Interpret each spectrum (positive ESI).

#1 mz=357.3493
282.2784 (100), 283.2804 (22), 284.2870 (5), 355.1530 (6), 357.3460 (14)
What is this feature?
Ion formula probably C21H45N2O2+. (p = 0.61). Retention 445 s.
Fragment ions: 282.2784: C18H36NO+ (loss of C3H9NO); 357.3460: C21H45N2O2+ precursor

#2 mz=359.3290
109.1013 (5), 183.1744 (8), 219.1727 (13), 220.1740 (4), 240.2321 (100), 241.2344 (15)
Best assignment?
[M]+ of C20H43N2O3; probably CCCCCCCCCCCC(=O)NCCC[N+](C)(C)CC(O)CO or a near isomer. Likely class: Fatty Acyls. (p = 0.73). Retention 345 s.
Fragment ions: 109.1013: C8H13+; 183.1744: C12H23O+; 219.1727: C10H23N2O3+; 240.2321: C15H30NO+
Ranked candidates for C20H43N2O3 [M]+: CCCCCCCCCCCC(=O)NCCC[N+](C)(C)CC(O)CO, p=0.73; something else, p=0.27

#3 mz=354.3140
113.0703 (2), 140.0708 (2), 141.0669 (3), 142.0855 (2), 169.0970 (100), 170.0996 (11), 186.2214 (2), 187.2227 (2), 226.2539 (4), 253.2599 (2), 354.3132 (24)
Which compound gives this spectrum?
[M+H]+ of C20H39N3O2; probably N-[3-(dodecylamino)propyl]-5-oxopyrrolidine-2-carboxamide, CCCCCCCCCCCCNCCCNC(=O)C1CCC(=O)N1 or a near isomer. Likely class: Carboxylic acids and derivatives. (p = 0.73). Retention 350 s.
Fragment ions: 169.0970: C8H13N2O2+; 354.3132: C20H40N3O2+ precursor
Ranked candidates for C20H39N3O2 [M+H]+: N-[3-(dodecylamino)propyl]-5-oxopyrrolidine-2-carboxamide, CCCCCCCCCCCCNCCCNC(=O)C1CCC(=O)N1, p=0.73; something else, p=0.27

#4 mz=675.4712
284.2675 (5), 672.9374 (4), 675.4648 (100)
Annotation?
[M+Na]+ of C34H68O11; a weak lead is CCCCCCCCCCCCCCCC(=O)OCCOCCOCCOCCOCCOCCOCCOCCOCCO or something close to it. Likely class: Fatty Acyls. Another ion of the same compound would help confirm this. (p = 0.57). Retention 586 s.

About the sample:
Study organism: Homo sapiens
MS platform: maXis
Health: no asthma
Material: child mattress dust
Data set: Mattress Dust
Keywords: asthma
